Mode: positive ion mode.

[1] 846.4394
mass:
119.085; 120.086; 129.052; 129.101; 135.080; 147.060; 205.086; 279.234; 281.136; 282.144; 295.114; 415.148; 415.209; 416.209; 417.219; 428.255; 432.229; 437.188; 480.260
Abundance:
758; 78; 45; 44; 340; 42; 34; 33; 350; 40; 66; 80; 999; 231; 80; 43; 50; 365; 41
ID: Tentative composition C48H64NO12+. This ion alone may not settle the call. (p = 0.71). Retention time: 6.0 min.
Peak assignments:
480.260 = C25H38NO8+
437.188 = C33H25O+
432.229 = C31H30NO+
428.255 = C29H34NO2+
417.219 = C31H29O+
415.209 = C24H31O6+
415.148 = C33H19+
281.136 = C15H21O5+
135.080 = C9H11O+
119.085 = C9H11+

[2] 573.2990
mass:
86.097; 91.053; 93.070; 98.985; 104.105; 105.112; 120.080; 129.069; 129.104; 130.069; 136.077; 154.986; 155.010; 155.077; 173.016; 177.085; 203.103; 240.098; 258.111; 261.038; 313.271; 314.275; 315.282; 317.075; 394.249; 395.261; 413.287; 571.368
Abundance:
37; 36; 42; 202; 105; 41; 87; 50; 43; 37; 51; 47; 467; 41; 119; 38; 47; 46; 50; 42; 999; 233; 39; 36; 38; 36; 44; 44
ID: Likely the lipid LPI 16:0 (C25H49O12P, [M+H]+). (p = 0.70). Retention time: 6.2 min.
Peak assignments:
413.287 = C23H41O6+ (loss of C2H9O6P)
313.271 = C19H37O3+
155.010 = C3H8O5P+
129.069 = C10H9+
93.070 = C7H9+

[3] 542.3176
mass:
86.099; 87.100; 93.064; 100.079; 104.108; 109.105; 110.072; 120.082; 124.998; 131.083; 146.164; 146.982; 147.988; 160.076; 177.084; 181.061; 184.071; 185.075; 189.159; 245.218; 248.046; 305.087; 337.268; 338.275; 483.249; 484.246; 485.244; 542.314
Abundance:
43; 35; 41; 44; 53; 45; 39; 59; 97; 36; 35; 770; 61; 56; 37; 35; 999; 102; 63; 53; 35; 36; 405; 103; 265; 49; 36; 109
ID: Tentative composition C26H50NNaO7P+. (p = 0.87). Retention time: 6.3 min.
Peak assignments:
542.314 = C26H50NNaO7P+ precursor
484.246 = C22H40NNaO7P+ (loss of C4H10)
483.249 = C23H41NaO7P+ (loss of C3H9N)
337.268 = C19H38NaO3+
146.982 = C2H5NaO4P+

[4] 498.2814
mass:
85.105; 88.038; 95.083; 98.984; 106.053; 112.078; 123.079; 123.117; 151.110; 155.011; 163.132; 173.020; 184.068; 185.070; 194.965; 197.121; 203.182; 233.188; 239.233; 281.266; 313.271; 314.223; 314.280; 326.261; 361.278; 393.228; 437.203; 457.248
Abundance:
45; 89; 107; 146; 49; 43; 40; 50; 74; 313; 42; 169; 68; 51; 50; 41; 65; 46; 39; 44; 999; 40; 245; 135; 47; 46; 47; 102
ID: Tentatively the lipid LPS 16:0 (C22H44NO9P, [M+H]+). (p = 0.66). Retention time: 6.4 min.
Peak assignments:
393.228 = C22H33O6+ (loss of H12NO3P)
313.271 = C19H37O3+ (loss of C3H8NO6P)
233.188 = C16H25O+
173.020 = C3H10O6P+
163.132 = C8H19O3+
155.011 = C3H8O5P+
151.110 = C10H15O+
123.117 = C9H15+
123.079 = C8H11O+
98.984 = H4O4P+

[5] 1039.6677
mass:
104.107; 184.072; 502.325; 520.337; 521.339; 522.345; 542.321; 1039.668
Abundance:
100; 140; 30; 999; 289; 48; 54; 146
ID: Tentative composition C52H101N2O14P2+. A better scan would help confirm this. Some main peaks are unassigned, so the spectrum may be mixed. Retention time: 6.4 min.

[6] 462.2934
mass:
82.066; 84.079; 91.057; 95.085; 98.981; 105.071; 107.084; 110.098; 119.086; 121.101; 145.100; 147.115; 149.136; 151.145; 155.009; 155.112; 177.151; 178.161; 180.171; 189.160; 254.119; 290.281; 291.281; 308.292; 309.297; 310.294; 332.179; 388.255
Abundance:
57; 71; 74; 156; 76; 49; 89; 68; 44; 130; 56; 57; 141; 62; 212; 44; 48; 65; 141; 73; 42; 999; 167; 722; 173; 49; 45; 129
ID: Tentative composition C23H45NO6P+. A better scan would help confirm this. Retention time: 6.5 min.

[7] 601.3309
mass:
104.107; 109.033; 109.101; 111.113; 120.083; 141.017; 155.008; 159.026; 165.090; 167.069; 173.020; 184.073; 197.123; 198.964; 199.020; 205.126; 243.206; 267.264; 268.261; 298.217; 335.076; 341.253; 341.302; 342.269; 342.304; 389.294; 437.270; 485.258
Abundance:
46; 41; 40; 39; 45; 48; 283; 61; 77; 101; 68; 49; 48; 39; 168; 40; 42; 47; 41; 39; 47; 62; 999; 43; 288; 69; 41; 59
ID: Likely the lipid LPI 18:0 (C27H53O12P, [M+H]+). (p = 0.76). Retention time: 6.8 min.
Peak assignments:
437.270 = C21H41O9+ (loss of C6H13O3P)
341.302 = C21H41O3+
173.020 = C3H10O6P+
167.069 = C9H11O3+
165.090 = C10H13O2+
141.017 = C6H5O4+

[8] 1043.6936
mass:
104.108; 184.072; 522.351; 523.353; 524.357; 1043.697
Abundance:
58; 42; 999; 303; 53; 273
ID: Ion formula C52H105N2O14P2+; adduct and structure open. Some main peaks are unassigned, so the spectrum may be mixed. Retention time: 6.8 min.

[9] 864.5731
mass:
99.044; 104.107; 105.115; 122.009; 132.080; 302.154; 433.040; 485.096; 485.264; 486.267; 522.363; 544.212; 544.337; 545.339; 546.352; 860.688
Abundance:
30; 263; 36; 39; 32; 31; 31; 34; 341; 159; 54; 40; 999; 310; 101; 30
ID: Tentative composition C48H83NO10P+. A better scan would help confirm this. (p = 0.71). Retention time: 6.9 min.
Peak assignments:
546.352 = C28H53NO7P+
544.337 = C28H51NO7P+
485.264 = C25H42O7P+
104.107 = C5H14NO+

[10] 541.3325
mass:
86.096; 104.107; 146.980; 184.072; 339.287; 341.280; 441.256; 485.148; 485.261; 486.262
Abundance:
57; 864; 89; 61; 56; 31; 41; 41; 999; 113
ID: Low-mass fragments fit 104.107 C5H14NO+, 86.096 C5H12N+. Commonly read as 104.107 (choline), though other structures fit. Retention time: 6.9 min.

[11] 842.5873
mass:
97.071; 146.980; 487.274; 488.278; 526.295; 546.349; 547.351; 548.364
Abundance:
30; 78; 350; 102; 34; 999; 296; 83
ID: Tentative composition C46H85NO10P+. A better scan would help confirm this. (p = 0.76). Retention time: 7.3 min.

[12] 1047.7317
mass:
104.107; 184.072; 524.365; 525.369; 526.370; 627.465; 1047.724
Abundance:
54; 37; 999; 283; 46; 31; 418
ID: Ion formula C52H109N2O14P2+; adduct and structure open. Some main peaks are unassigned, so the spectrum may be mixed. Retention time: 7.4 min.

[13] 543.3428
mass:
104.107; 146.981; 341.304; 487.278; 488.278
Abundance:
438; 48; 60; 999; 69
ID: Precursor loses C4H8 to 487.278. Low-mass fragments fit 104.107 C5H14NO+. Commonly read as 104.107 (choline), though other structures fit. Retention time: 7.4 min.

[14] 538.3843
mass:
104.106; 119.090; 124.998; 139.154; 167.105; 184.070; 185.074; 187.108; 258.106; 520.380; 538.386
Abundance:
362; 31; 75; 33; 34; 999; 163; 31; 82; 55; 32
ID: Ion formula C27H57NO7P+; adduct and structure open. A better scan would help confirm this. Retention time: 7.8 min.

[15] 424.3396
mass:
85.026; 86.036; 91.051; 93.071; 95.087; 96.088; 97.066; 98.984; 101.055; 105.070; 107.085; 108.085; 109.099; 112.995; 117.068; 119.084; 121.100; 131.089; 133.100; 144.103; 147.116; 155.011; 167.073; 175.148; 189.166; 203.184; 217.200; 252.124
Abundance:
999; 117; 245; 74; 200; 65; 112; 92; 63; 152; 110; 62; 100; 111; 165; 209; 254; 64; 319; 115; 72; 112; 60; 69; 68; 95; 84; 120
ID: Tentative composition C25H46NO4+. A better scan would help confirm this. Retention time: 8.3 min.

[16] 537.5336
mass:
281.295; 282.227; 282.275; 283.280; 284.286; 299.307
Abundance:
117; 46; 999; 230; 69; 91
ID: Ion formula C34H69N2O2+; adduct and structure open. A better scan would help confirm this. Some main peaks are unassigned, so the spectrum may be mixed. Retention time: 10.2 min.

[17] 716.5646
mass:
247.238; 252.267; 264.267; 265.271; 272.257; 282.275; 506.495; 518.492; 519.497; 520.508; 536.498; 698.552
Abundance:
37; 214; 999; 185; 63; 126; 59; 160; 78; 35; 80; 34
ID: Likely the lipid HexCer 34:1;O3 (C40H77NO9, [M+H]+). (p = 0.72). Retention time: 10.3 min.
Peak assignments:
536.498 = C34H66NO3+ (loss of C6H12O6)
518.492 = C34H64NO2+ (loss of C6H14O7)
506.495 = C33H64NO2+
272.257 = C16H34NO2+
264.267 = C18H34N+
252.267 = C17H34N+

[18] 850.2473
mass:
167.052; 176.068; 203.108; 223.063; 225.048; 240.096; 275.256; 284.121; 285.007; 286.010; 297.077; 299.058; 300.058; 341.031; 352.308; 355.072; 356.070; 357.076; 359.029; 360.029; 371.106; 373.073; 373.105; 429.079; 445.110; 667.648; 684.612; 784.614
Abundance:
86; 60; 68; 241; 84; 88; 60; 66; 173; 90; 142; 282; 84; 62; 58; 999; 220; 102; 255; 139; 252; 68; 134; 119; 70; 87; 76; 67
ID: Likely siloxane background ion. A better scan would help confirm this. (p = 0.93). Retention time: 10.7 min.

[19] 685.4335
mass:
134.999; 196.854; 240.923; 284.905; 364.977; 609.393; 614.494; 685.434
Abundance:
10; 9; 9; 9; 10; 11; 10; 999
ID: Tentative composition C42H63NaO4P+. This ion alone may not settle the call. Retention time: 11.7 min.

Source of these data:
Species: Mus musculus
Mass spectrometer: maXis
Sample: extract: methanol-water (7:3); health: healthy; material: caecum; method: C18 reverse phase, ESI positive, maXis Impact HD; treatment: gavage of Tyrosocholic acid; background: antibiotic treated (ampicillin, vancomycin, neomycin, metronidazole)
Project: Antibiotic Mice All Tissue
